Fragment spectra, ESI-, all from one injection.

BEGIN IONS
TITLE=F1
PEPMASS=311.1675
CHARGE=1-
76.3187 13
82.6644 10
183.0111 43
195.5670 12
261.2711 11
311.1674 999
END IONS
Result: Ion formula probably C17H27O3S-. This scan alone may not settle the call. Retention time: 4.1 min. CE 30.

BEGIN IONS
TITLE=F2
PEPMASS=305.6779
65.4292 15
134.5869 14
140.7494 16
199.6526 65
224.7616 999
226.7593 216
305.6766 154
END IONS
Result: Likely inorganic or metal-containing ion. This scan alone may not settle the call. Retention time: 4.5 min. CE 30.

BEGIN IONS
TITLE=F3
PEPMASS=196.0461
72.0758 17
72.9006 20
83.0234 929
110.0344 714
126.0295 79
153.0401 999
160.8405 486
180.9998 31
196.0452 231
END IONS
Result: Losses from the precursor: HNCO to 153.0401. Retention time: 3.4 min. CE 30.

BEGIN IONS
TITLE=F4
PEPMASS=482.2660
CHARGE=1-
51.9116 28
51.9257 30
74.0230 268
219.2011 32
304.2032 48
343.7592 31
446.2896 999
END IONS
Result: Ion formula probably C26H41ClNO5-. Retention time: 3.7 min. CE 30.
Peak assignments: 74.0230 = C2H4NO2-; 304.2032 = C16H31ClNO2-; 446.2896 = C26H40NO5- (HCl lost)
Structure candidates for C26H41NO5 [M+Cl]-, most likely first: 7-oxo-glycolithocholate, CC(CCC(=O)NCC(=O)O)C1CCC2C3C(=O)CC4CC(O)CCC4(C)C3CCC12C: 0.15; CC(CCC(=O)NCC(=O)O)C1CCC2C3CCC4CC(=O)CCC4(C)C3CC(O)C12C (in silico): 0.03; something else: 0.82

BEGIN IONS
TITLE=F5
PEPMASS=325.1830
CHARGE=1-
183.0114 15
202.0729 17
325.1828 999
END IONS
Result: Ion formula probably C18H29O3S-. Retention time: 4.1 min. CE 30.

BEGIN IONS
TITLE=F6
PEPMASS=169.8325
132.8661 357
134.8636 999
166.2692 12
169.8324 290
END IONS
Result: Likely inorganic or metal-containing ion. This scan alone may not settle the call. Retention time: 4.5 min. CE 30.

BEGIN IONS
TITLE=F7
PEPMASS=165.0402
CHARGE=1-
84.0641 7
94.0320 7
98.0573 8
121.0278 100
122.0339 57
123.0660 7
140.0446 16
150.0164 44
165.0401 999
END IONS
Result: Likely formula C6H6N4O2 ([M-H]-, ion C6H5N4O2-). Retention time: 3.3 min. CE 30.
Peak assignments: 121.0278 = C5H3N3O-•; 122.0339 = C5H4N3O- (HNCO lost); 165.0401 = precursor
Structure candidates for C6H6N4O2 [M-H]-, most likely first: 7-methylxanthine, Cn1cnc2nc(O)nc(O)c21: 0.27; 3-Methylxanthine, Cn1c(=O)[nH]c(=O)c2[nH]cnc21: 0.04; something else: 0.69

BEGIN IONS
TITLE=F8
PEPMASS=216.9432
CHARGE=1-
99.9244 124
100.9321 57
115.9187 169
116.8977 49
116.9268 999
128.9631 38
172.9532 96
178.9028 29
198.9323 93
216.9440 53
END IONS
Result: Likely inorganic or metal-containing ion. Retention time: 4.1 min. CE 30.

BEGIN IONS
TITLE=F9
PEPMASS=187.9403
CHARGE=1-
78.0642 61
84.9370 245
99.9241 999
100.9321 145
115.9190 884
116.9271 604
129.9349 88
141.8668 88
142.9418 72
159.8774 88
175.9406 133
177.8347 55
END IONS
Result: Likely inorganic or metal-containing ion. Retention time: 3.5 min. CE 30.

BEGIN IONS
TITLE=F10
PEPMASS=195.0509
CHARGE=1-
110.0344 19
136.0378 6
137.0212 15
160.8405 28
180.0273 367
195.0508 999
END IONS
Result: Tentatively 1,7-dimethyluric acid, Cn1c(=O)[nH]c2[nH]c(=O)n(C)c2c1=O (C7H8N4O3, [M-H]-). Class: Imidazopyrimidines. Retention time: 4.5 min. CE 30.
Peak assignments: 110.0344 = C4H4N3O- (C3H3NO2 lost); 180.0273 = C6H4N4O3-•; 195.0508 = precursor
Structure candidates for C7H8N4O3 [M-H]-, most likely first: 1,7-dimethyluric acid, Cn1c(=O)[nH]c2[nH]c(=O)n(C)c2c1=O: 0.58; 6,8-dihydroxy-3,7-dimethylpurin-2-one, Cn1c(=O)[nH]c(=O)c2c1[nH]c(=O)n2C: 0.07; 1,3-dimethyluric acid, Cn1c(=O)c2[nH]c(=O)[nH]c2n(C)c1=O: 0.05; something else: 0.30

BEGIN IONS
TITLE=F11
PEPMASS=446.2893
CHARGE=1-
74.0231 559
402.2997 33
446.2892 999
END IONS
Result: Ion formula probably C26H40NO5-. Retention time: 3.8 min. CE 30.
Peak assignments: 74.0231 = C2H4NO2-; 402.2997 = C25H40NO3- (CO2 lost); 446.2892 = precursor
Structure candidates for C26H41NO5 [M-H]-, most likely first: 7-oxo-glycolithocholate, CC(CCC(=O)NCC(=O)O)C1CCC2C3C(=O)CC4CC(O)CCC4(C)C3CCC12C: 0.21; CC(CCC(=O)NCC(=O)O)C1CCC2C3CCC4CC(=O)CCC4(C)C3CC(O)C12C (in silico): 0.04; something else: 0.75

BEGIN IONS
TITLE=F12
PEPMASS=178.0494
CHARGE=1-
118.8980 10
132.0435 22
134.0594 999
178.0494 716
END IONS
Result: Likely Hippuric acid, O=C(O)CNC(=O)c1ccccc1 (C9H9NO3, [M-H]-). Retention time: 3.1 min. CE 30.
Peak assignments: 134.0594 = C8H8NO- (CO2 lost); 178.0494 = precursor
Structure candidates for C9H9NO3 [M-H]-, most likely first: Hippuric acid, O=C(O)CNC(=O)c1ccccc1: 0.85; something else: 0.15

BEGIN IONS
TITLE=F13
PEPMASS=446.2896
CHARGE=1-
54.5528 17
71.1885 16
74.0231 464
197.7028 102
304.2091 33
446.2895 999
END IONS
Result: Likely formula C26H41NO5 ([M-H]-, ion C26H40NO5-). This scan alone may not settle the call. Retention time: 4.2 min. CE 30.
Peak assignments: 74.0231 = C2H4NO2-; 304.2091 = C15H30NO5-; 446.2895 = precursor

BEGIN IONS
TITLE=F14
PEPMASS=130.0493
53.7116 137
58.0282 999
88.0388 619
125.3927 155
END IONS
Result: Tentatively N-Acetyl-beta-alanine, CC(=O)NCCC(=O)O (C5H9NO3, [M-H]-). Class: Carboxylic acids and derivatives. Retention time: 2.9 min. CE 30.
Peak assignments: 58.0282 = C2H4NO- (C3H4O2 lost); 88.0388 = C3H6NO2- (C2H2O lost)
Structure candidates for C5H9NO3 [M-H]-, most likely first: N-Acetyl-beta-alanine, CC(=O)NCCC(=O)O: 0.67; N-acetylalanine, CC(=O)NC(C)C(=O)O: 0.03; something else: 0.30

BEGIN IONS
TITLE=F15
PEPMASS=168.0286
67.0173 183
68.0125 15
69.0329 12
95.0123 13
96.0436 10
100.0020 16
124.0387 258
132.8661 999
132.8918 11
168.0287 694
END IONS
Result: The ion is C7H6NO4-. Retention time: 4.0 min. CE 30.

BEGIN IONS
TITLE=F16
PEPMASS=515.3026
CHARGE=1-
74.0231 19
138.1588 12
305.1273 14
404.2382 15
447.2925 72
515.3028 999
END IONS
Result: The ion is C27H47O7S-. This scan alone may not settle the call. Retention time: 3.6 min. CE 30.

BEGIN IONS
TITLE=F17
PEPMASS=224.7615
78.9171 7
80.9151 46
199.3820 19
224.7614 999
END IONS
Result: Likely inorganic or metal-containing ion. This scan alone may not settle the call. Retention time: 4.5 min. CE 30.

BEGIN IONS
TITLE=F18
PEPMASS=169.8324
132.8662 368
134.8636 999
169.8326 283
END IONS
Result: Likely inorganic or metal-containing ion. This scan alone may not settle the call. Retention time: 4.1 min. CE 30.

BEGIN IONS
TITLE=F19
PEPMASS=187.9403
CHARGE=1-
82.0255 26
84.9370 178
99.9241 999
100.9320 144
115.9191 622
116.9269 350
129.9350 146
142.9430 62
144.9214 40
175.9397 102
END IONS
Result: Likely inorganic or metal-containing ion. Retention time: 2.9 min. CE 30.

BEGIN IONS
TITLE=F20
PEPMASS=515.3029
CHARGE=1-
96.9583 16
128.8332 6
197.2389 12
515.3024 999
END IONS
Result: Ion formula probably C27H47O7S-. Retention time: 3.0 min. CE 30.

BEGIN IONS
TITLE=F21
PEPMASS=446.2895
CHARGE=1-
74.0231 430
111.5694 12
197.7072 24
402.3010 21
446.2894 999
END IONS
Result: Ion formula probably C26H40NO5-. Retention time: 4.0 min. CE 30.
Peak assignments: 74.0231 = C2H4NO2-; 446.2894 = precursor
Structure candidates for C26H41NO5 [M-H]-, most likely first: 7-oxo-glycolithocholate, CC(CCC(=O)NCC(=O)O)C1CCC2C3C(=O)CC4CC(O)CCC4(C)C3CCC12C: 0.21; CC(CCC(=O)NCC(=O)O)C1CCC2C3CCC4CC(=O)CCC4(C)C3CC(O)C12C (in silico): 0.04; something else: 0.75

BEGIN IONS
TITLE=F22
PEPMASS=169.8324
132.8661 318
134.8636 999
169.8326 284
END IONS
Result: Likely inorganic or metal-containing ion. This scan alone may not settle the call. Retention time: 3.0 min. CE 30.

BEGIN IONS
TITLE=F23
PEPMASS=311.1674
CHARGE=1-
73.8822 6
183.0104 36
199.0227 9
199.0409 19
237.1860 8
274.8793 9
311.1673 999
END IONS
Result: Ion formula probably C17H27O3S-. Retention time: 2.9 min. CE 30.
Peak assignments: 183.0104 = C8H7O3S-; 199.0409 = C9H11O3S-; 311.1673 = precursor
Structure candidates for C17H28O3S [M-H]-, most likely first: C11-LAS, CCCCCCC(CCCC)c1ccc(S(=O)(=O)O)cc1: 0.20; 4-undecan-3-ylbenzenesulfonic acid, CCCCCCCCC(CC)c1ccc(S(=O)(=O)O)cc1: 0.08; something else: 0.72

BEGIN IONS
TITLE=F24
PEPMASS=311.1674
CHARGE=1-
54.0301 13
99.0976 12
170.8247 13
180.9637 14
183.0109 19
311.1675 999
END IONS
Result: Likely C11-LAS, CCCCCCC(CCCC)c1ccc(S(=O)(=O)O)cc1 or a close isomer (C17H28O3S, [M-H]-). Retention time: 4.2 min. CE 30.

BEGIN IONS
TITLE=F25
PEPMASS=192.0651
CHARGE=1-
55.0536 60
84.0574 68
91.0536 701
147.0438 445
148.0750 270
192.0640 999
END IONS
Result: Likely N-Formyl-phenylalanine, O=CNC(Cc1ccccc1)C(=O)O (C10H11NO3, [M-H]-). Retention time: 3.0 min. CE 30.
Peak assignments: 55.0536 = C4H7-; 91.0536 = C7H7-; 147.0438 = C9H7O2- (CH3NO lost); 148.0750 = C9H10NO- (CO2 lost); 192.0640 = precursor
Structure candidates for C10H11NO3 [M-H]-, most likely first: N-Formyl-phenylalanine, O=CNC(Cc1ccccc1)C(=O)O: 0.78; something else: 0.22

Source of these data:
Organism or sample type: Homo sapiens
Acquired on: Thermo Q Exactive Plus Orbitrap
Material: jejunum lumen supernatant
Time: time point 3
Method: HILIC, negative mode
Sample metadata: factor: Time point 3
Study: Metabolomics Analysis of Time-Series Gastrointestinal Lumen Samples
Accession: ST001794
